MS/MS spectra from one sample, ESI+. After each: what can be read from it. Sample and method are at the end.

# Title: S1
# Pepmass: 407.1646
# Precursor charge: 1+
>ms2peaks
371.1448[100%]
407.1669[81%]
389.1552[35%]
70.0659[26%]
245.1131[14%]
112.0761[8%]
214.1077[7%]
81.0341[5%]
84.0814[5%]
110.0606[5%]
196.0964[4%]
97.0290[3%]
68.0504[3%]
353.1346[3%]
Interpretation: C16H27N2O10+; most likely C16H26N2O10 as [M+H]+. No structure assigned. Likely class: Carboxylic acids and derivatives. Confidence 0.86. The spectrum may be mixed. Eluted at 654 s.
Candidates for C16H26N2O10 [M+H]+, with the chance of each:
O=C(O)CCC(NC(=O)C1CCCN1CC(=O)C(O)C(O)C(O)CO)C(=O)O (in silico): 0.09
O=C(O)CCC(NC(=O)C1CCCN1CC1(O)OC(CO)C(O)C1O)C(=O)O (in silico): 0.06
C=CC(=CNC(=O)C(O)CC(NC1(CO)OCC(O)C(O)C1O)C(=O)O)CO: 0.03
none of these: 0.82
Annotated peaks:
70.0659: C4H8N+
81.0341: C5H5O+
84.0814: C5H10N+
110.0606: C6H8NO+
112.0761: C6H10NO+
196.0964: C10H14NO3+
214.1077: C10H16NO4+
245.1131: C10H17N2O5+
371.1448: C16H23N2O8+
389.1552: C16H25N2O9+
407.1669: C16H27N2O10+ (precursor)

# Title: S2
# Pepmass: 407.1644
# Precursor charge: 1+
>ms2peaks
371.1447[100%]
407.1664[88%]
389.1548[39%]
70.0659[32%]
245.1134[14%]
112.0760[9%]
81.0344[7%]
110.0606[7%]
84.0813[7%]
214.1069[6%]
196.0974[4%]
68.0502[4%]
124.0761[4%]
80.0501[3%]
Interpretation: C16H27N2O10+; most likely C16H26N2O10 as [M+H]+. No structure assigned. Confidence 0.86. Eluted at 655 s.
Candidates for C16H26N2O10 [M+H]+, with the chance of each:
O=C(O)CCC(NC(=O)C1CCCN1CC(=O)C(O)C(O)C(O)CO)C(=O)O (in silico): 0.09
O=C(O)CCC(NC(=O)C1CCCN1CC1(O)OC(CO)C(O)C1O)C(=O)O (in silico): 0.06
C=CC(=CNC(=O)C(O)CC(NC1(CO)OCC(O)C(O)C1O)C(=O)O)CO: 0.03
none of these: 0.82
Annotated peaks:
70.0659: C4H8N+
81.0344: C5H5O+
84.0813: C5H10N+
110.0606: C6H8NO+
112.0760: C6H10NO+
196.0974: C10H14NO3+
214.1069: C10H16NO4+
245.1134: C10H17N2O5+
371.1447: C16H23N2O8+
389.1548: C16H25N2O9+
407.1664: C16H27N2O10+ (precursor)

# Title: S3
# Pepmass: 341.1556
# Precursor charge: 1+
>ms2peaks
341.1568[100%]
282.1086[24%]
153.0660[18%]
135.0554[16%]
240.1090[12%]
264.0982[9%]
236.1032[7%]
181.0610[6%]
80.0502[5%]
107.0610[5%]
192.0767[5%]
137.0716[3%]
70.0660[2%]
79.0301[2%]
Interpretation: By mass alone: 137.0716 C7H9N2O+, 107.0610 C6H7N2+, 80.0502 C5H6N+, 70.0660 C4H8N+. Candidate ion formulas, none certain: C13H21N6O5+ 0.22. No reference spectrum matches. Eluted at 658 s.

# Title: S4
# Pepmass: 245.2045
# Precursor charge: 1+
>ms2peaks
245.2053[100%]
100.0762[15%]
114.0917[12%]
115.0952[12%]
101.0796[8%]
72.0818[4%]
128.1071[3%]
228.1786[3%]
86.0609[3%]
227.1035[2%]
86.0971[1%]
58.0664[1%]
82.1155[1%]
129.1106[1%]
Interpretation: C12H26N3O2+; most likely C12H25N3O2 as [M+H]+. No structure assigned. The selected precursor is its M+1 isotope peak. Confidence 0.77. The spectrum may be mixed. Eluted at 679 s.

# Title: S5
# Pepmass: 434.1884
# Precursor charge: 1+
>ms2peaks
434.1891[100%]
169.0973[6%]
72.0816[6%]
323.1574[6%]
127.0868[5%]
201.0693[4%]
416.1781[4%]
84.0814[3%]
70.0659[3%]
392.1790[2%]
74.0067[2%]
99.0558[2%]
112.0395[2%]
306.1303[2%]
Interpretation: C17H32N5O4S2+; most likely C17H31N5O4S2 as [M+H]+. No structure assigned. Likely class: Carboxylic acids and derivatives. Confidence 0.84. Eluted at 699 s.
Annotated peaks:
70.0659: C4H8N+
72.0816: C4H10N+
74.0067: C2H4NS+
84.0814: C5H10N+
99.0558: C4H7N2O+
112.0395: C5H6NO2+
127.0868: C6H11N2O+
169.0973: C8H13N2O2+
306.1303: C12H24N3O2S2+
323.1574: C12H27N4O2S2+
392.1790: C15H30N5O3S2+
416.1781: C17H30N5O3S2+
434.1891: C17H32N5O4S2+ (precursor)

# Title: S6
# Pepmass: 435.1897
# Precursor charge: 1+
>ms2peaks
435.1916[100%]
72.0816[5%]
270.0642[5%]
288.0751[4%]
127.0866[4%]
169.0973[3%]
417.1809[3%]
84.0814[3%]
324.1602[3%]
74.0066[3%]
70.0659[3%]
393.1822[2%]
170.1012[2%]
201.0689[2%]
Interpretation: Losses from the precursor: H2O to 417.1809. By mass alone: 84.0814 C5H10N+, 72.0816 C4H10N+, 70.0659 C4H8N+. Often a marker: 84.0814 (lysine or pipecolate immonium), 70.0659 (proline immonium); isomers are possible. Candidate ion formulas, none certain: C17H31N4O7S+ 0.19. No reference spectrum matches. Eluted at 703 s.

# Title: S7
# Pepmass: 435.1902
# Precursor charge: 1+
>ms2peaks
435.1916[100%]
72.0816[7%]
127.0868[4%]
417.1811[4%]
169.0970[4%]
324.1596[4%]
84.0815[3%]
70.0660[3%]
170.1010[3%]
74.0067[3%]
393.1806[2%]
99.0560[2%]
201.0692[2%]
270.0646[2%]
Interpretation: Losses from the precursor: H2O to 417.1811, C2H2O to 393.1806. By mass alone: 127.0868 C6H11N2O+, 99.0560 C4H7N2O+, 84.0815 C5H10N+, 72.0816 C4H10N+, 70.0660 C4H8N+. Often a marker: 84.0815 (lysine or pipecolate immonium), 70.0660 (proline immonium); isomers are possible. Candidate ion formulas, none certain: C17H31N4O7S+ 0.35. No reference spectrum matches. Eluted at 711 s.

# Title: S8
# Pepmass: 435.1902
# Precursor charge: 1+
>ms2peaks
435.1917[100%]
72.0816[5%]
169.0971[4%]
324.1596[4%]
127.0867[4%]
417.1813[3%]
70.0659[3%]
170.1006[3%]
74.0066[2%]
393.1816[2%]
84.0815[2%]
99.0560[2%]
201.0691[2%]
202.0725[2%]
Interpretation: Ion formula probably C17H32N5O4S2+. The selected precursor is its M+1 isotope peak. Confidence 0.66. Eluted at 712 s.

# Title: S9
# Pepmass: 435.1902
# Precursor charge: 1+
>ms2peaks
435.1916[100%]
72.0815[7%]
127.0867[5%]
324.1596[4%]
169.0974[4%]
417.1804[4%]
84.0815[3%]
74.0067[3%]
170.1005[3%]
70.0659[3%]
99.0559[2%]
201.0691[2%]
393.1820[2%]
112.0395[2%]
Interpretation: Ion formula probably C17H32N5O4S2+. The selected precursor is its M+1 isotope peak. Confidence 0.58. Eluted at 713 s.

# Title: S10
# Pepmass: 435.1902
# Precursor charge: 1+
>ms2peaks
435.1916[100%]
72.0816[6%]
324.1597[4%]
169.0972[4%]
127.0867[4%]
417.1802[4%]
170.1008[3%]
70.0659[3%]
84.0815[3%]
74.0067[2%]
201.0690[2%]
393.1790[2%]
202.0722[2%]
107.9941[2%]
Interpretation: Ion formula probably C17H32N5O4S2+. The selected precursor is its M+1 isotope peak. Confidence 0.60. Eluted at 713 s.

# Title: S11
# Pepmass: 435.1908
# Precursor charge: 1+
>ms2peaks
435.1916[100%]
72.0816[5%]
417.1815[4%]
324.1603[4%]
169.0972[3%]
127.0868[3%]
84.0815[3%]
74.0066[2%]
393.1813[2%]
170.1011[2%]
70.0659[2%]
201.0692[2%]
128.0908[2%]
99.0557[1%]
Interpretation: Ion formula probably C17H32N5O4S2+. The selected precursor is its M+1 isotope peak. Confidence 0.74. Eluted at 714 s.

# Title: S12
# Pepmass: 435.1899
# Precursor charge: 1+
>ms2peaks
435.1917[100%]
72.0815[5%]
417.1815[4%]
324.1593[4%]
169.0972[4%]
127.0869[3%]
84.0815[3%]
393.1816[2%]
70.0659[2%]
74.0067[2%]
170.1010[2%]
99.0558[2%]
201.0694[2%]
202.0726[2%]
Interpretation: By mass alone: 127.0869 C6H11N2O+, 99.0558 C4H7N2O+, 84.0815 C5H10N+, 72.0815 C4H10N+, 70.0659 C4H8N+. Often a marker: 84.0815 (lysine or pipecolate immonium), 70.0659 (proline immonium); isomers are possible. Candidate ion formulas, none certain: C17H31N4O7S+ 0.23. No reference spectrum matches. Eluted at 718 s.

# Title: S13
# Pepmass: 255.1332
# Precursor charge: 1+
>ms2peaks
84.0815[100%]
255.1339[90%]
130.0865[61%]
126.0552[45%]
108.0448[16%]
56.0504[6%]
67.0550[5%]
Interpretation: C12H19N2O4+; most likely C12H18N2O4 as [M+H]+. No structure assigned. Confidence 0.73. Eluted at 722 s.
Candidates, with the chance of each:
NC(CCCC[n+]1cc(O)cc(CO)c1)C(=O)O as [M]+: 0.12
Pyridosine, Cc1cc(=O)c(O)cn1CCCCC(N)C(=O)O as [M+H]+: 0.10
Cc1c(O)c(=O)ccn1CCCCC(N)C(=O)O as [M+H]+: 0.04
none of these: 0.74
Annotated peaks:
56.0504: C3H6N+
67.0550: C5H7+
84.0815: C5H10N+
108.0448: C6H6NO+
126.0552: C6H8NO2+
130.0865: C6H12NO2+
255.1339: C12H19N2O4+ (precursor)

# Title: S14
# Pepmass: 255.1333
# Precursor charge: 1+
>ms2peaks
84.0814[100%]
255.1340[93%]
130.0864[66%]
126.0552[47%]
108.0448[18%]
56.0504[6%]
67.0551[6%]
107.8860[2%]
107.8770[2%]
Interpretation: C12H19N2O4+; most likely C12H18N2O4 as [M+H]+. No structure assigned. Confidence 0.73. Eluted at 737 s.
Candidates, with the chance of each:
NC(CCCC[n+]1cc(O)cc(CO)c1)C(=O)O as [M]+: 0.12
Pyridosine, Cc1cc(=O)c(O)cn1CCCCC(N)C(=O)O as [M+H]+: 0.10
Cc1c(O)c(=O)ccn1CCCCC(N)C(=O)O as [M+H]+: 0.04
none of these: 0.74
Annotated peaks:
56.0504: C3H6N+
67.0551: C5H7+
84.0814: C5H10N+
108.0448: C6H6NO+
126.0552: C6H8NO2+
130.0864: C6H12NO2+
255.1340: C12H19N2O4+ (precursor)

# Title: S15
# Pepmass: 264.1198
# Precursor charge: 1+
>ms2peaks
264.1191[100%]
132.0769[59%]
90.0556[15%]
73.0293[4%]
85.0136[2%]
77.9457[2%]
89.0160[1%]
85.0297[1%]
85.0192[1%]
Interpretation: Losses from the precursor: C5H8O4 to 132.0769. By mass alone: 90.0556 C3H8NO2+, 73.0293 C3H5O2+. No formula scored well. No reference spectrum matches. Eluted at 739 s.

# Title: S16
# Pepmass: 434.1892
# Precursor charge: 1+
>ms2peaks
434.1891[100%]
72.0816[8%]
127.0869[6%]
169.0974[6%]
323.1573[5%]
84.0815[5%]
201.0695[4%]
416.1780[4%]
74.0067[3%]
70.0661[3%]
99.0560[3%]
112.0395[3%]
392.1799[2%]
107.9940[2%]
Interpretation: C17H32N5O4S2+; most likely C17H31N5O4S2 as [M+H]+. No structure assigned. Confidence 0.83. Eluted at 748 s.
Annotated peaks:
70.0661: C4H8N+
72.0816: C4H10N+
74.0067: C2H4NS+
84.0815: C5H10N+
99.0560: C4H7N2O+
107.9940: C2H6NS2+
112.0395: C5H6NO2+
127.0869: C6H11N2O+
169.0974: C8H13N2O2+
323.1573: C12H27N4O2S2+
392.1799: C15H30N5O3S2+
416.1780: C17H30N5O3S2+
434.1891: C17H32N5O4S2+ (precursor)

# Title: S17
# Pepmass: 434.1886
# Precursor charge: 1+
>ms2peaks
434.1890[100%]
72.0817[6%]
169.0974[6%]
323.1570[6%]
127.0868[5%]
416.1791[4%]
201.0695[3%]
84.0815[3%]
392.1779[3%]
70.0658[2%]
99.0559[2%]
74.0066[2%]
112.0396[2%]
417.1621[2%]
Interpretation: C17H32N5O4S2+; most likely C17H31N5O4S2 as [M+H]+. No structure assigned. Likely class: Carboxylic acids and derivatives. Confidence 0.84. Eluted at 751 s.
Annotated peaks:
70.0658: C4H8N+
72.0817: C4H10N+
74.0066: C2H4NS+
84.0815: C5H10N+
99.0559: C4H7N2O+
112.0396: C5H6NO2+
127.0868: C6H11N2O+
169.0974: C8H13N2O2+
323.1570: C12H27N4O2S2+
392.1779: C15H30N5O3S2+
416.1791: C17H30N5O3S2+
417.1621: C17H29N4O4S2+
434.1890: C17H32N5O4S2+ (precursor)

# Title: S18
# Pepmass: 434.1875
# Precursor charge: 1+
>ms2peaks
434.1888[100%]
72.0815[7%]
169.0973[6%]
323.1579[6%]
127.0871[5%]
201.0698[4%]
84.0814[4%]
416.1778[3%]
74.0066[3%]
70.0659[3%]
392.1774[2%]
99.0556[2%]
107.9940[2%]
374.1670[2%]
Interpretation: C17H32N5O4S2+; most likely C17H31N5O4S2 as [M+H]+. No structure assigned. Confidence 0.83. Eluted at 752 s.
Annotated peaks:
70.0659: C4H8N+
72.0815: C4H10N+
74.0066: C2H4NS+
84.0814: C5H10N+
99.0556: C4H7N2O+
107.9940: C2H6NS2+
127.0871: C6H11N2O+
169.0973: C8H13N2O2+
323.1579: C12H27N4O2S2+
374.1670: C15H28N5O2S2+
392.1774: C15H30N5O3S2+
416.1778: C17H30N5O3S2+
434.1888: C17H32N5O4S2+ (precursor)

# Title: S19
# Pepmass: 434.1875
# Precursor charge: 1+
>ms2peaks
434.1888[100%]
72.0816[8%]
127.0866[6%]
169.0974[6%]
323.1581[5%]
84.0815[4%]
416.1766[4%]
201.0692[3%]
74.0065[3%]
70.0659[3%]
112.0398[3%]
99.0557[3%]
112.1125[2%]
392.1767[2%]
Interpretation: C17H32N5O4S2+; most likely C17H31N5O4S2 as [M+H]+. No structure assigned. Confidence 0.83. Eluted at 752 s.
Annotated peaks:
70.0659: C4H8N+
72.0816: C4H10N+
74.0065: C2H4NS+
84.0815: C5H10N+
99.0557: C4H7N2O+
112.0398: C5H6NO2+
112.1125: C7H14N+
127.0866: C6H11N2O+
169.0974: C8H13N2O2+
323.1581: C12H27N4O2S2+
434.1888: C17H32N5O4S2+ (precursor)

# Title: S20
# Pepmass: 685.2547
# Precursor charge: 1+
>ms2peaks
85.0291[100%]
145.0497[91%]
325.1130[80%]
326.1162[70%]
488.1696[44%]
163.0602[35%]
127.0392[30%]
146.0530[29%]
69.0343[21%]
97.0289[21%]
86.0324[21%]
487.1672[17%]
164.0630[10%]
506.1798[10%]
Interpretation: By mass alone: 127.0392 C6H7O3+, 97.0289 C5H5O2+, 85.0291 C4H5O2+, 69.0343 C4H5O+. No formula scored well. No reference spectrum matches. Eluted at 839 s.

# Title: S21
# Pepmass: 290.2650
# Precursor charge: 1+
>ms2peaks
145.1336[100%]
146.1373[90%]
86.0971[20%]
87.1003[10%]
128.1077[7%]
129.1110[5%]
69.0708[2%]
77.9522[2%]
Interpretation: By mass alone: 86.0971 C5H12N+. Often a marker: 86.0971 (leucine or isoleucine immonium); isomers are possible. No formula scored well. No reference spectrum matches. The spectrum may be mixed. Eluted at 893 s.

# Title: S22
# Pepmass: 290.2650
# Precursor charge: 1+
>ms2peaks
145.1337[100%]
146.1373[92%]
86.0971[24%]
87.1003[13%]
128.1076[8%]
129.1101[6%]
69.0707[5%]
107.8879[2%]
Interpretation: By mass alone: 86.0971 C5H12N+. Often a marker: 86.0971 (leucine or isoleucine immonium); isomers are possible. No formula scored well. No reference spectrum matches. The spectrum may be mixed. Eluted at 894 s.

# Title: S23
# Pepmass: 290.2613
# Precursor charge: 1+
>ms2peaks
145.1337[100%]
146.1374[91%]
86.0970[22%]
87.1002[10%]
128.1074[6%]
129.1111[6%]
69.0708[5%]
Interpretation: By mass alone: 86.0970 C5H12N+. Often a marker: 86.0970 (leucine or isoleucine immonium); isomers are possible. No formula scored well. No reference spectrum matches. Eluted at 895 s.

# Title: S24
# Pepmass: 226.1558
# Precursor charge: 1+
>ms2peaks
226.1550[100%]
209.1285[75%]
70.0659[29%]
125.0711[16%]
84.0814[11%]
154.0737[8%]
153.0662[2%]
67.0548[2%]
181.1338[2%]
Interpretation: C11H20N3O2+; most likely C11H19N3O2 as [M+H]+. No structure assigned. Likely class: Carboxylic acids and derivatives. Confidence 0.83. Eluted at 903 s.
Candidates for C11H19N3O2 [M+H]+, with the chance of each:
NCCCCC1NC(=O)C2CCCN2C1=O: 0.30
none of these: 0.70
Annotated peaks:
70.0659: C4H8N+
84.0814: C5H10N+
125.0711: C6H9N2O+
154.0737: C7H10N2O2+•
209.1285: C11H17N2O2+
226.1550: C11H20N3O2+ (precursor)

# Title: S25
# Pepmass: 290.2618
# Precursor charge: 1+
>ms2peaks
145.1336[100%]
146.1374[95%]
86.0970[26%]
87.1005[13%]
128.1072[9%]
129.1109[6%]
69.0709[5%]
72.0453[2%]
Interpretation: By mass alone: 86.0970 C5H12N+. Often a marker: 86.0970 (leucine or isoleucine immonium); isomers are possible. No formula scored well. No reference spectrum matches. Eluted at 912 s.

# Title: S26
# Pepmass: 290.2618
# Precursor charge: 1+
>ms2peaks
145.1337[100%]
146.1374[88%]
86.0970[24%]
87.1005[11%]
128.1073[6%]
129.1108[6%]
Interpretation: By mass alone: 86.0970 C5H12N+. Often a marker: 86.0970 (leucine or isoleucine immonium); isomers are possible. No formula scored well. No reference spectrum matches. Eluted at 912 s.

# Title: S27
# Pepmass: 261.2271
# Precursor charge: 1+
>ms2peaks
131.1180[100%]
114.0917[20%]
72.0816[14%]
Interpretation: The ion at 131.1180 would be the monomer if this is a proton-bound dimer. By mass alone: 114.0917 C6H12NO+. No formula scored well. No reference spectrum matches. Eluted at 939 s.

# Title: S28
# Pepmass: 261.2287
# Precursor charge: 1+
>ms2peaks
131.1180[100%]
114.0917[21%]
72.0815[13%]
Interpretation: The ion at 131.1180 would be the monomer if this is a proton-bound dimer. Candidate ion formulas, none certain: C12H29N4O2+ 0.77. If right, neutral C12H28N4O2, [M+H]+. Under C12H29N4O2+: main product ions: 131.1180 C6H15N2O+, 114.0917 C6H12NO+, 72.0815 C4H10N+. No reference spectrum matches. Eluted at 951 s.

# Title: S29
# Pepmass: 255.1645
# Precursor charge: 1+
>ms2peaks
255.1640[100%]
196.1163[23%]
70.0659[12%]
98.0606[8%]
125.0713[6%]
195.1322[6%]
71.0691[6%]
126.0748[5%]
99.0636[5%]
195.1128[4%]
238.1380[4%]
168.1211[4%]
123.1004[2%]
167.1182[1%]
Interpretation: The ion is C11H20N5O2+. The selected precursor is its M+1 isotope peak. Eluted at 1013 s.

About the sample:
Organism or sample type: Homo sapiens
Acquired on: Thermo Q Exactive HF hybrid Orbitrap
Material: feces
Clinical group: not peanut allergic (tolerant)
Time: infancy
Sample: allergic infant: Tolerant infant; chromatography: HILIC; SeQuant ZIC-pHILIC (150 x 2.1 mm,5um)
Title: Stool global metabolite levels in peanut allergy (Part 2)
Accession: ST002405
